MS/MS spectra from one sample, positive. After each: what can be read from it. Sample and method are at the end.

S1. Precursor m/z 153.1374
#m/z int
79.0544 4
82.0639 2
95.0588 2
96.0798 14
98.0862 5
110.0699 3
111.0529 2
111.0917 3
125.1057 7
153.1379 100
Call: Mass differences fit C2H4 to 125.1057. Fragments with one fitting formula: 111.0917 C6H11N2+, 96.0798 C6H10N+, 79.0544 C6H7+. tR 6.8 min.

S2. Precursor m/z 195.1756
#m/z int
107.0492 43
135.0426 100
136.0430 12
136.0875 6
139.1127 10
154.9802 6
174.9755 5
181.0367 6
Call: The ion is C13H23O+. A better scan would help confirm this. Some main peaks are unassigned, so the spectrum may be mixed. tR 6.2 min.

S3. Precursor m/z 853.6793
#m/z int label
184.0758 28 C12H10NO+
226.9495 14
310.9225 20
670.6188 100
671.6168 52
672.6198 26
794.6017 94 C44H86NNaO7P+ (loss of C3H9N)
795.5986 40 C43H85N2NaO7P+ (loss of C4H10)
796.5952 23
853.6896 26
Call: Probably SM 42:1;O3, C47H95N2O7P, as [M+Na]+. tR 6.5 min.

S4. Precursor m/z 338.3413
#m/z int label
83.0856 100 C6H11+
95.0855 62 C7H11+
97.1007 62 C7H13+
100.0755 24 C5H10NO+
109.1006 36 C8H13+
111.0799 25 C7H11O+
114.0908 33 C6H12NO+
121.1007 45 C9H13+
135.1181 39
149.1326 34 C11H17+
Call: Likely formula C22H43NO ([M+H]+, ion C22H44NO+). tR 6.4 min.

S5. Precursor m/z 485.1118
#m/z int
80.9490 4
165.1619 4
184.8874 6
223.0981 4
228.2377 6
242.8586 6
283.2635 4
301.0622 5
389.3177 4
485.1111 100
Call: Best ion formula, uncertain: C23H21F3N2NaO3S+. This ion alone may not settle the call. tR 6.8 min.

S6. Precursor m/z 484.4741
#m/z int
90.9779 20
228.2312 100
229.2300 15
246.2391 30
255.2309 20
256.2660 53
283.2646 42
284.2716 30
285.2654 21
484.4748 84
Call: The ion is C30H62NO3+. A better scan would help confirm this. tR 6.6 min.

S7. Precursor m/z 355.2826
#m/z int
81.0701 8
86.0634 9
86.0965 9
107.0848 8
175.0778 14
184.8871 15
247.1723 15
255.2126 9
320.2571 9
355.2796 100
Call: Fragments with one fitting formula: 107.0848 C8H11+, 86.0965 C5H12N+, 81.0701 C6H9+. Possible markers: 86.0965 (leucine or isoleucine immonium). tR 6.7 min.

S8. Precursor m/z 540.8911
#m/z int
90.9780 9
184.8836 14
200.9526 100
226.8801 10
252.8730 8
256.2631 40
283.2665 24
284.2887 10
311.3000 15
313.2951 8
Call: Reads as inorganic or metal-containing ion. A better scan would help confirm this. tR 6.9 min.

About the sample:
Instrument: maXis
Time: 72 h anaerobic incubation
Strain: Enterococcus faecium ERV99
Extract: methanol
Run type: medium control
Medium: fecal culture medium with bile salts
Method: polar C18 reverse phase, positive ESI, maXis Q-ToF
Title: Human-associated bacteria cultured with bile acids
